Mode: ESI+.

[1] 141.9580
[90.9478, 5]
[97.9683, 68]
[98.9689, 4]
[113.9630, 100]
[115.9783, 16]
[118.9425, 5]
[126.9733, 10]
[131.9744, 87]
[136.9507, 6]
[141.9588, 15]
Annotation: Reads as inorganic or metal-containing ion. Retention time: 674 s.

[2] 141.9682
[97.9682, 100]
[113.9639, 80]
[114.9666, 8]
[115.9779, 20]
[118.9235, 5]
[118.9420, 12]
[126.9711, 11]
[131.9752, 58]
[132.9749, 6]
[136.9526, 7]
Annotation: Reads as inorganic or metal-containing ion. Retention time: 678 s.

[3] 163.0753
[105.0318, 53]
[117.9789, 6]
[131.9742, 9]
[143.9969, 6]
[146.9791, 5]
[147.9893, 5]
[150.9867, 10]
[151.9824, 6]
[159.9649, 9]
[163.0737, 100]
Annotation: Ion formula probably C10H11O2+. Retention time: 678 s.

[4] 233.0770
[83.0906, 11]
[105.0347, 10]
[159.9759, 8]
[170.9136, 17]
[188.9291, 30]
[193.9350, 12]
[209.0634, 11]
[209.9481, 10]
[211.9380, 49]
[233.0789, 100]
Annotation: Ion formula probably C11H14NaO4+. This ion alone may not settle the call. Much of the strong signal is not assigned to this ion. Retention time: 679 s.

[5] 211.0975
[105.0335, 30] "C7H5O+ benzoyl"
[106.0392, 5]
[149.0588, 100] "C9H9O2+ (piece *CCOC(=O)c1ccccc1)"
[150.0643, 14]
[151.0622, 4]
[170.9147, 8]
[188.9257, 15]
[193.9312, 14]
[206.9415, 5]
[208.9828, 5]
Annotation: [M+H]+ of C11H14O4, probably 2-(2-Hydroxyethoxy)ethyl benzoate, O=C(OCCOCCO)c1ccccc1. This scan alone may not settle the call. Retention time: 684 s.
Chance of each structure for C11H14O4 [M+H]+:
71% 2-(2-Hydroxyethoxy)ethyl benzoate, O=C(OCCOCCO)c1ccccc1
29% none of these

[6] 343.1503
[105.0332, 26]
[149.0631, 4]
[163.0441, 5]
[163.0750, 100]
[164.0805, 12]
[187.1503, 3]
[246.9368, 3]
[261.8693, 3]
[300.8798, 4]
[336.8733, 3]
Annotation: Tentative formulas, best first: C16H27N2O2S2+ 0.09. Retention time: 688 s.

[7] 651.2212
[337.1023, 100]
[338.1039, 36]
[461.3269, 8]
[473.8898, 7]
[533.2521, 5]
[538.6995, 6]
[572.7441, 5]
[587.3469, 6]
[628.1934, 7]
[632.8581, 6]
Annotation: Ion formula probably C36H36NaO10+. This scan alone may not settle the call. Retention time: 691 s.

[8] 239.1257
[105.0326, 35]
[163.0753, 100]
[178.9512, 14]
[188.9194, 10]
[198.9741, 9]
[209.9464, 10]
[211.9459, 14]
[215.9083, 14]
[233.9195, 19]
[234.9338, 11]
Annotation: Ion formula probably C11H20NaO4+. Retention time: 695 s.

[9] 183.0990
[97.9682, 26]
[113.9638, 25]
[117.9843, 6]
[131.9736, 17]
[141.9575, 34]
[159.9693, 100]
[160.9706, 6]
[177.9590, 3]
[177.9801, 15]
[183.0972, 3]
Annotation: Reads as inorganic or metal-containing ion. Retention time: 695 s.

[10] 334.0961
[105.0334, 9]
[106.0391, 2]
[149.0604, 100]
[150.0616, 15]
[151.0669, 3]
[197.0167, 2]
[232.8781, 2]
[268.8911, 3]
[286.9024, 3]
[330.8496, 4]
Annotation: Unassigned. Retention time: 704 s.

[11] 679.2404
[105.0327, 6] "C7H5O+"
[337.1052, 49]
[344.1498, 5]
[365.1350, 100]
[366.1358, 28]
[392.0439, 7] "C18H10N5O4S+"
[480.1229, 8]
[526.8876, 6]
[578.7258, 6]
[630.6674, 5]
Annotation: Ion formula probably C35H35N8O5S+. This scan alone may not settle the call. Retention time: 704 s.
Chance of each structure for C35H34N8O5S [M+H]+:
19% [C-]#[N+]C(=Cc1cc2c(s1)-c1ccc(N(C)CCOC(=O)NCc3ccc(COc4nc(N)nc5nc[nH]c45)cc3)cc1C2(C)C)C(=O)OC
5% COC(=O)C(C#N)=Cc1cc2c(s1)-c1ccc(N(C)CCOC(=O)NCc3ccc(COc4nc(N)nc5nc[nH]c45)cc3)cc1C2(C)C
76% none of these

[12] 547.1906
[90.9483, 9]
[115.9581, 16]
[192.8949, 8]
[233.0847, 12] "C10H17O4S+"
[247.9283, 11]
[337.1020, 100]
[338.1031, 28]
[523.8444, 9]
[537.0045, 10]
[538.5121, 13]
Annotation: Ion formula probably C30H31N2O6S+. This scan alone may not settle the call. Retention time: 705 s.
Chance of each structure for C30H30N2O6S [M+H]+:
14% CCOC(Cc1ccc(OCc2ccc(Sc3ccc(-c4cc(C(=O)NC)no4)cc3)cc2C)cc1)C(=O)O
86% none of these

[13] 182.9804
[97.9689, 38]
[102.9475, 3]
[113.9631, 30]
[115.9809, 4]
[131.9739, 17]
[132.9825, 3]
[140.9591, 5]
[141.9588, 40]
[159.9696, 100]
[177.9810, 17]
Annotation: Reads as inorganic or metal-containing ion. Retention time: 706 s.

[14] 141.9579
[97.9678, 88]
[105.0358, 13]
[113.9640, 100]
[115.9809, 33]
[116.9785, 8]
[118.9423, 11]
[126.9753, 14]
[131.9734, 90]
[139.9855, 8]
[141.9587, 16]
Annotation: Reads as inorganic or metal-containing ion. Retention time: 726 s.

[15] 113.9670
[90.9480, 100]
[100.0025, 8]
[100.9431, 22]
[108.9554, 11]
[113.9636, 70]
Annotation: Reads as inorganic or metal-containing ion. This scan alone may not settle the call. Retention time: 728 s.

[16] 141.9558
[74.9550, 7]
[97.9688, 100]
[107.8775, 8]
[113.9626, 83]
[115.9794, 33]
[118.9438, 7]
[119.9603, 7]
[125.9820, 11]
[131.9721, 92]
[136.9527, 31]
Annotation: Reads as inorganic or metal-containing ion. Retention time: 731 s.

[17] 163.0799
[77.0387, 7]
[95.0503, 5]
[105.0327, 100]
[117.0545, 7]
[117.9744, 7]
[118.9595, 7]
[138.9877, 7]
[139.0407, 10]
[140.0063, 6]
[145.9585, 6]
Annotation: Unassigned. Retention time: 731 s.

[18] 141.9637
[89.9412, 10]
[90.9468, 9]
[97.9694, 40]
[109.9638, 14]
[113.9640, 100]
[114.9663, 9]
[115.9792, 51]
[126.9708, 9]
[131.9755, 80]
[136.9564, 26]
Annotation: Reads as inorganic or metal-containing ion. Retention time: 733 s.

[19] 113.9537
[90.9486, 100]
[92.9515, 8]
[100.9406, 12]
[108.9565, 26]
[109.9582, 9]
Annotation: Reads as inorganic or metal-containing ion. Retention time: 734 s.

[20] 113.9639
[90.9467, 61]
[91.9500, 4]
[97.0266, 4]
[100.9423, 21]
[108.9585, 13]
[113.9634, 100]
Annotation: Reads as iron adduct ion (FeC2H4NO+). Retention time: 741 s.

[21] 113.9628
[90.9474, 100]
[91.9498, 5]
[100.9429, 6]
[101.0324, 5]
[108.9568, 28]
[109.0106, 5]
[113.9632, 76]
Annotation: Reads as inorganic or metal-containing ion. Retention time: 743 s.

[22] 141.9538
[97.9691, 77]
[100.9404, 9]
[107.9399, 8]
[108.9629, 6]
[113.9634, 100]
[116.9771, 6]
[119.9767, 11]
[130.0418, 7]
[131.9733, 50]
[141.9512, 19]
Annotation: Reads as inorganic or metal-containing ion. Retention time: 748 s.

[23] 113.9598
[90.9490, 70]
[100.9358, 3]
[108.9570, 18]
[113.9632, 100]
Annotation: Reads as inorganic or metal-containing ion. This scan alone may not settle the call. Retention time: 750 s.

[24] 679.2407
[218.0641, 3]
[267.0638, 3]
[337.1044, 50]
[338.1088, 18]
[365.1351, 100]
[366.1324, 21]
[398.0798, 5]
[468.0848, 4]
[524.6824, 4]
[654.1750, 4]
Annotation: Ion formula probably C35H35N8O5S+. This scan alone may not settle the call. Retention time: 768 s.
Chance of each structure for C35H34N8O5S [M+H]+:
18% [C-]#[N+]C(=Cc1cc2c(s1)-c1ccc(N(C)CCOC(=O)NCc3ccc(COc4nc(N)nc5nc[nH]c45)cc3)cc1C2(C)C)C(=O)OC
9% COC(=O)C(C#N)=Cc1cc2c(s1)-c1ccc(N(C)CCOC(=O)NCc3ccc(COc4nc(N)nc5nc[nH]c45)cc3)cc1C2(C)C
73% none of these

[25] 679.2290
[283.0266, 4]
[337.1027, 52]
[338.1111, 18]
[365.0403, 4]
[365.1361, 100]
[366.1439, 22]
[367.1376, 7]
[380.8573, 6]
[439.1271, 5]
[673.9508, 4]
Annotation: Tentative formulas, best first: C38H35N2O10+ 0.10. Retention time: 777 s.

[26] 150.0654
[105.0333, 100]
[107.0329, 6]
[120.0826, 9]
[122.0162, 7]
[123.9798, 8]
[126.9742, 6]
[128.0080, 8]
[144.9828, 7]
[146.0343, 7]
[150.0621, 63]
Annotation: Composition C7H8N3O+; not identified further. This scan alone may not settle the call. Retention time: 780 s.

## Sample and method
Sample origin: Homo sapiens
Instrument: maXis
Sample: material: feces
Data set: Danone fermentation study
